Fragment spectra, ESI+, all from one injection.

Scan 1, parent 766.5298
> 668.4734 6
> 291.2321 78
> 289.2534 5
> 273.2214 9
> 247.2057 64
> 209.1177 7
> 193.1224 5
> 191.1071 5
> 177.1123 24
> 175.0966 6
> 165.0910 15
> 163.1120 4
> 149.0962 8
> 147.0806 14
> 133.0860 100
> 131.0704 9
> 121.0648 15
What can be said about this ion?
[M+NH4]+ of C39H72O13; a weak lead is CCCCCCCCCc1ccc(OCCOCCOCCOCCOCCOCCOCCOCCOCCOCCOCCOCCO)cc1 or something close to it. Class: Phenol ethers. tR 904 s.
Chance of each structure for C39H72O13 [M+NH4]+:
- CCCCCCCCCc1ccc(OCCOCCOCCOCCOCCOCCOCCOCCOCCOCCOCCOCCO)cc1 (36%)
- CCC(C)CCC(CC)c1ccc(OCCOCCOCCOCCOCCOCCOCCOCCOCCOCCOCCOCCO)cc1 (4%)
- CCCCCCC(C)(C)c1ccc(OCCOCCOCCOCCOCCOCCOCCOCCOCCOCCOCCOCCO)cc1 (3%)
- none of these (57%)
Fragment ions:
- 668.4734 C37H66NO9+ (C2H10O4 lost)
- 291.2321 C19H31O2+
- 289.2534 C20H33O+
- 273.2214 C19H29O+
- 247.2057 C17H27O+
- 209.1177 C12H17O3+
- 193.1224 C12H17O2+
- 191.1071 C12H15O2+
- 177.1123 C8H17O4+
- 175.0966 C8H15O4+
- 165.0910 C10H13O2+
- 163.1120 C11H15O+
- 149.0962 C10H13O+
- 147.0806 C10H11O+
- 133.0860 C6H13O3+
- 131.0704 C6H11O3+
- 121.0648 C8H9O+

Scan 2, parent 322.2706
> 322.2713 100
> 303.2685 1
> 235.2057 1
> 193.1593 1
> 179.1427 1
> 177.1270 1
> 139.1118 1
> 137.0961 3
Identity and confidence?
Tentative composition C18H37NNaO2+. This ion alone may not settle the call. tR 906 s.
Fragment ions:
- 322.2713 C18H37NNaO2+ precursor
- 235.2057 C16H27O+ (C2H10NNaO lost)
- 139.1118 C9H15O+ (C9H22NNaO lost)
- 137.0961 C9H13O+ (C9H24NNaO lost)

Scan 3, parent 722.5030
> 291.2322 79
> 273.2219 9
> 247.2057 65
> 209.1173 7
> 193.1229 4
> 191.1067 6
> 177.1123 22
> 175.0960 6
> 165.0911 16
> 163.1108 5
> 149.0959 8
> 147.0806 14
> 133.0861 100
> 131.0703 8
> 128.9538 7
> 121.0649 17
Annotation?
[M+NH4]+ of C37H68O12; a weak lead is CCCCCCCCCc1ccc(OCCOCCOCCOCCOCCOCCOCCOCCOCCOCCOCCO)cc1 or something close to it. Class: Phenol ethers. tR 908 s.
Chance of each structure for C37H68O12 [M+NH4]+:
- CCCCCCCCCc1ccc(OCCOCCOCCOCCOCCOCCOCCOCCOCCOCCOCCO)cc1 (39%)
- CCCCCCC(C)(C)c1ccc(OCCOCCOCCOCCOCCOCCOCCOCCOCCOCCOCCO)cc1 (5%)
- CCC(C)CCC(CC)c1ccc(OCCOCCOCCOCCOCCOCCOCCOCCOCCOCCOCCO)cc1 (5%)
- CCCCCC(C)(CC)c1ccc(OCCOCCOCCOCCOCCOCCOCCOCCOCCOCCOCCO)cc1 (4%)
- none of these (47%)
Fragment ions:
- 291.2322 C19H31O2+
- 273.2219 C19H29O+
- 247.2057 C17H27O+
- 209.1173 C12H17O3+
- 193.1229 C12H17O2+
- 191.1067 C12H15O2+
- 177.1123 C8H17O4+
- 175.0960 C8H15O4+
- 165.0911 C10H13O2+
- 149.0959 C10H13O+
- 147.0806 C10H11O+
- 133.0861 C6H13O3+
- 131.0703 C6H11O3+
- 121.0649 C8H9O+

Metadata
Source: Homo sapiens
Instrument: LTQ Orbitrap Velos
Treatment: MERS-CoV expressing RFP infection
Time: 12 hours
Material: Calu-3 2B4 cells
Method: lipidomics, positive mode
Dataset: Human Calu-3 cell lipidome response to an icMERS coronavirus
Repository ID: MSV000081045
